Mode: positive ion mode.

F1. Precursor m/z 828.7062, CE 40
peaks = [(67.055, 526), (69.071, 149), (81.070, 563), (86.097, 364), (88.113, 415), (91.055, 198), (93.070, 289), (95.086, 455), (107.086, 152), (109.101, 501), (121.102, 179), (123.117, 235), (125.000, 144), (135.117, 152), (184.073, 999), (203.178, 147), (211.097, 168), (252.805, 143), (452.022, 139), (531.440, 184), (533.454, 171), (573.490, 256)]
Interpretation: Fragments with one fitting formula: 135.117 C10H15+, 123.117 C9H15+, 121.102 C9H13+, 109.101 C8H13+, 107.086 C8H11+, 95.086 C7H11+, 93.070 C7H9+, 91.055 C7H7+, 88.113 C5H14N+, 86.097 C5H12N+, 81.070 C6H9+, 69.071 C5H9+, 67.055 C5H7+. Often a marker: 91.055 (benzyl or tropylium); isomers are possible. tR 906 s.

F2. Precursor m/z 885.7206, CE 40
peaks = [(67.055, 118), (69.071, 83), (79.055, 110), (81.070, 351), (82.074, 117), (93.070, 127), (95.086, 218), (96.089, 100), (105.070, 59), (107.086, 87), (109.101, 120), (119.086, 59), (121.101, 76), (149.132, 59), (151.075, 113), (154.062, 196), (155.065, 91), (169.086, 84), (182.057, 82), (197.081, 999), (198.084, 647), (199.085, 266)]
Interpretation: Fragments with one fitting formula: 149.132 C11H17+, 121.101 C9H13+, 119.086 C9H11+, 109.101 C8H13+, 107.086 C8H11+, 105.070 C8H9+, 95.086 C7H11+, 93.070 C7H9+, 81.070 C6H9+, 79.055 C6H7+, 69.071 C5H9+, 67.055 C5H7+. The spectrum may be mixed. tR 906 s.

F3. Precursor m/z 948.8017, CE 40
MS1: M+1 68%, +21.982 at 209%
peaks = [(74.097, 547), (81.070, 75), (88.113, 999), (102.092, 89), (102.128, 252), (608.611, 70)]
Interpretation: Tentative composition C61H106NO6+. tR 909 s.
Fragment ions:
- 81.070 C6H9+

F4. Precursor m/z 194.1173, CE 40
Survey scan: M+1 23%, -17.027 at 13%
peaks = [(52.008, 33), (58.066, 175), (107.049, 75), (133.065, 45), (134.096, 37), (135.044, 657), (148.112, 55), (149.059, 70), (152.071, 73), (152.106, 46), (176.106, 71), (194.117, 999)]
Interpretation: [M]+ of C11H16NO2; best candidate, uncertain: (4-carboxyphenyl)methyl-trimethylazanium, C[N+](C)(C)Cc1ccc(C(=O)O)cc1. tR 909 s.
Fragment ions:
- 58.066 C3H8N+
- 107.049 C7H7O+ (C4H9NO lost)
- 133.065 C9H9O+ (C2H7NO lost)
- 134.096 C9H12N+ (C2H4O2 lost)
- 135.044 C8H7O2+ (C3H9N lost)
- 148.112 C10H14N+ (CH2O2 lost)
- 149.059 C9H9O2+ (C2H7N lost)
- 152.071 C8H10NO2+ (C3H6 lost)
- 194.117 C11H16NO2+ precursor
Candidates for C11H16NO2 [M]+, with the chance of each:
- (4-carboxyphenyl)methyl-trimethylazanium, C[N+](C)(C)Cc1ccc(C(=O)O)cc1 0.55
- (3-carboxyphenyl)methyl-trimethylazanium, C[N+](C)(C)Cc1cccc(C(=O)O)c1 0.06
- not listed 0.39

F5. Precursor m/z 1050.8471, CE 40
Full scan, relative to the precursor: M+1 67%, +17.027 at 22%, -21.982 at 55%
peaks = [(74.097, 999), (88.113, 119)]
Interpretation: Fragments with one fitting formula: 88.113 C5H14N+, 74.097 C4H12N+. tR 915 s.

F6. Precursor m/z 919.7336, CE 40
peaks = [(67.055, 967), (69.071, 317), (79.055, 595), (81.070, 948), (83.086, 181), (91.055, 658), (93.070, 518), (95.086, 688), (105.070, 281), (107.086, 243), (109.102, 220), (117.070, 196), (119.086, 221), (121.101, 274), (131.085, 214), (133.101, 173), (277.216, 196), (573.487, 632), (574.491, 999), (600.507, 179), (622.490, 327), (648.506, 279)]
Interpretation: Fragments with one fitting formula: 133.101 C10H13+, 131.085 C10H11+, 121.101 C9H13+, 119.086 C9H11+, 117.070 C9H9+, 109.102 C8H13+, 107.086 C8H11+, 105.070 C8H9+, 95.086 C7H11+, 93.070 C7H9+, 91.055 C7H7+, 83.086 C6H11+, 81.070 C6H9+, 79.055 C6H7+, 69.071 C5H9+, 67.055 C5H7+. Often a marker: 91.055 (benzyl or tropylium); isomers are possible. The spectrum may be mixed. tR 917 s.

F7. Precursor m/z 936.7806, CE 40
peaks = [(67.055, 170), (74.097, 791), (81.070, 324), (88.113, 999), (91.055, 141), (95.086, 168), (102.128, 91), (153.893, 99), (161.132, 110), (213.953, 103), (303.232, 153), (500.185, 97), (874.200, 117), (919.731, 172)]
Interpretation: Fragments with one fitting formula: 102.128 C6H16N+, 95.086 C7H11+, 91.055 C7H7+, 88.113 C5H14N+, 81.070 C6H9+, 74.097 C4H12N+, 67.055 C5H7+. The spectrum may be mixed. tR 921 s.

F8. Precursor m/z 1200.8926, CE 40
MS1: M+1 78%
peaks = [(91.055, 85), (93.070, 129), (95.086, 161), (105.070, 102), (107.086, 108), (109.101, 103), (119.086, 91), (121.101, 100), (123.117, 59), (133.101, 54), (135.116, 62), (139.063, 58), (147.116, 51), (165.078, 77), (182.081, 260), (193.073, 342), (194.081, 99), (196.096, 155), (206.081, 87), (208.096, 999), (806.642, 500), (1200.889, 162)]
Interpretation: Fragments with one fitting formula: 133.101 C10H13+, 123.117 C9H15+, 121.101 C9H13+, 119.086 C9H11+, 109.101 C8H13+, 107.086 C8H11+, 105.070 C8H9+, 95.086 C7H11+, 93.070 C7H9+, 91.055 C7H7+. tR 921 s.

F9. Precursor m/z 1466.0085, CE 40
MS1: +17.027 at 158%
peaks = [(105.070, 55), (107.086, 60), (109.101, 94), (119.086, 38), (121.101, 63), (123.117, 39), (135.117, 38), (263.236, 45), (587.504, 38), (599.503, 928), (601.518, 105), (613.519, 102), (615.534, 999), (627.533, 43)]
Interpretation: Fragments with one fitting formula: 121.101 C9H13+, 109.101 C8H13+, 107.086 C8H11+, 105.070 C8H9+. tR 923 s.

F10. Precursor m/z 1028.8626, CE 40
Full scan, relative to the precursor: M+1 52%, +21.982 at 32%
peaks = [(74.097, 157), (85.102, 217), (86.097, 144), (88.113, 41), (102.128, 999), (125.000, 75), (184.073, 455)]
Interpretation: Fragments with one fitting formula: 102.128 C6H16N+, 86.097 C5H12N+, 85.102 C6H13+, 74.097 C4H12N+. tR 924 s.

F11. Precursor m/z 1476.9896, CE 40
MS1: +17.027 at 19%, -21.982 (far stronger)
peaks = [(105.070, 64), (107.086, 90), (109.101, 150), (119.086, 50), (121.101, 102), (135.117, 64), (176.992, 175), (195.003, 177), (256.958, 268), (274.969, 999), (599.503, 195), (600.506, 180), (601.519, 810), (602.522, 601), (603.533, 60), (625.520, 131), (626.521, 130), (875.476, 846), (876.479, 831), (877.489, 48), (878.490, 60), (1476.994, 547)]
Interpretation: Tentative composition C81H146NaO17P2+. The selected precursor is its M+1 isotope peak. tR 927 s.

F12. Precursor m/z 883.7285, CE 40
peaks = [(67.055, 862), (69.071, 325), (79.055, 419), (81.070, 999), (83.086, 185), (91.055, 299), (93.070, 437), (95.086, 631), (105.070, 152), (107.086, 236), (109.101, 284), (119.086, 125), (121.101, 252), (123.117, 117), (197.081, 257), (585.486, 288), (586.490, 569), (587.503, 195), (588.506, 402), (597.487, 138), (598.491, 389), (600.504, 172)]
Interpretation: Fragments with one fitting formula: 123.117 C9H15+, 121.101 C9H13+, 119.086 C9H11+, 109.101 C8H13+, 107.086 C8H11+, 105.070 C8H9+, 95.086 C7H11+, 93.070 C7H9+, 91.055 C7H7+, 83.086 C6H11+, 81.070 C6H9+, 79.055 C6H7+, 69.071 C5H9+, 67.055 C5H7+. Often a marker: 91.055 (benzyl or tropylium); isomers are possible. The spectrum may be mixed. tR 927 s.

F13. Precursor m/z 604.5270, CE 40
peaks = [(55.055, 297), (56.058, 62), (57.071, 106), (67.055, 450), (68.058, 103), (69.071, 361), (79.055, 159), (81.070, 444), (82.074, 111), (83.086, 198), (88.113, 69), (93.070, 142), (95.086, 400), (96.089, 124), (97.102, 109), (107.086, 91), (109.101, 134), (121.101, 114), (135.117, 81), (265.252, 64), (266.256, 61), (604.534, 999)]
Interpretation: Ranked ion formulas (unconfirmed): C38H70NO4+ (score 0.55, explains 84%). Under C38H70NO4+: main product ions: 265.252 C18H33O+, 135.117 C10H15+, 121.101 C9H13+, 109.101 C8H13+, 107.086 C8H11+, 97.102 C7H13+, 95.086 C7H11+, 93.070 C7H9+, 83.086 C6H11+, 81.070 C6H9+, 79.055 C6H7+, 69.071 C5H9+, 67.055 C5H7+, 57.071 C4H9+, 55.055 C4H7+. The spectrum may be mixed. tR 930 s.

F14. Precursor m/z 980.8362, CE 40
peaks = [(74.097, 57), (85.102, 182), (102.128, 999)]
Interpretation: Fragments with one fitting formula: 102.128 C6H16N+, 85.102 C6H13+, 74.097 C4H12N+. The spectrum may be mixed. tR 938 s.

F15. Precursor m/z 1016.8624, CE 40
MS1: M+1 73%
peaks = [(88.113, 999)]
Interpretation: Tentative composition C66H114NO6+. This scan alone may not settle the call. tR 939 s.

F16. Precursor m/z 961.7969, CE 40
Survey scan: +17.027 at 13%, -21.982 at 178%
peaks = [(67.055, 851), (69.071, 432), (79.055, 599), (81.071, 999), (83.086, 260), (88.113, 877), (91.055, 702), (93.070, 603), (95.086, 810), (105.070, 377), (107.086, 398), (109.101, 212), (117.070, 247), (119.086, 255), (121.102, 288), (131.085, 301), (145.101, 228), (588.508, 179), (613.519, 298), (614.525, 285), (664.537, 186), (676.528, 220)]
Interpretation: Tentative composition C62H106NO6+. The selected precursor is its M+1 isotope peak. tR 940 s.

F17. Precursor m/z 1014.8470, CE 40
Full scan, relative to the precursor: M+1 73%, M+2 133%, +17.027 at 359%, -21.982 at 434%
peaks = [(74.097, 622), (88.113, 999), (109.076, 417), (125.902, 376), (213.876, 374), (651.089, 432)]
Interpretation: Tentative composition C66H112NO6+. tR 940 s.

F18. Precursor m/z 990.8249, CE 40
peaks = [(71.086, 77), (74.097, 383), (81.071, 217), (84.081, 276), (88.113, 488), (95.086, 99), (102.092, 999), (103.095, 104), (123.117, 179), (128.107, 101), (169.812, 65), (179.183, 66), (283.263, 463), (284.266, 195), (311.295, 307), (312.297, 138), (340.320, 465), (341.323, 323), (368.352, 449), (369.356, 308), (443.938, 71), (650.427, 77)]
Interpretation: Tentative composition C64H110NO6+. The selected precursor is its M+2 isotope peak. The spectrum may be mixed. tR 944 s.

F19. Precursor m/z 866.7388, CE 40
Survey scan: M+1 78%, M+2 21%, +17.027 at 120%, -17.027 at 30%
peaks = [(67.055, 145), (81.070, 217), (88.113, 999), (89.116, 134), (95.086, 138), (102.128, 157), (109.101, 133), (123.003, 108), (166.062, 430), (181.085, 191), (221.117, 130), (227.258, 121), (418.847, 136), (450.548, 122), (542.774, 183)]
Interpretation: Fragments with one fitting formula: 109.101 C8H13+, 102.128 C6H16N+, 95.086 C7H11+, 88.113 C5H14N+, 81.070 C6H9+, 67.055 C5H7+. tR 944 s.

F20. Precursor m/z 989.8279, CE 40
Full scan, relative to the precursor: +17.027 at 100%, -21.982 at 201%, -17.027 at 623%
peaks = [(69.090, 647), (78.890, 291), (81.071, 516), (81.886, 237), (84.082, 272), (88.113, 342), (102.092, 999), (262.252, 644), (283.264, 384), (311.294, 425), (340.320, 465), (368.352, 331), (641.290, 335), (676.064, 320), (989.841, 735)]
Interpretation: Fragments with one fitting formula: 88.113 C5H14N+, 84.082 C5H10N+, 81.071 C6H9+. Often a marker: 84.082 (lysine or pipecolate immonium); isomers are possible. tR 946 s.

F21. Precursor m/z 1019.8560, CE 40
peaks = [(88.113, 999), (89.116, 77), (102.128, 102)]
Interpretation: Fragments with one fitting formula: 102.128 C6H16N+, 88.113 C5H14N+. The spectrum may be mixed. tR 946 s.

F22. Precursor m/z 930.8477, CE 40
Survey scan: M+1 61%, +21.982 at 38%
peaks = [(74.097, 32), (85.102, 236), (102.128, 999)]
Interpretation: Tentative composition C59H112NO6+. tR 948 s.
Fragment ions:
- 85.102 C6H13+

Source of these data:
Source: Mus musculus
Instrument: Thermo Q Exactive Plus Orbitrap
Method: positive ion mode, reversed phase C18
Material: heart
Time: 2 weeks post-surgery
Treatment: transverse aortic constriction
Genotype: Fgf21 floxed control (wild type)
Title: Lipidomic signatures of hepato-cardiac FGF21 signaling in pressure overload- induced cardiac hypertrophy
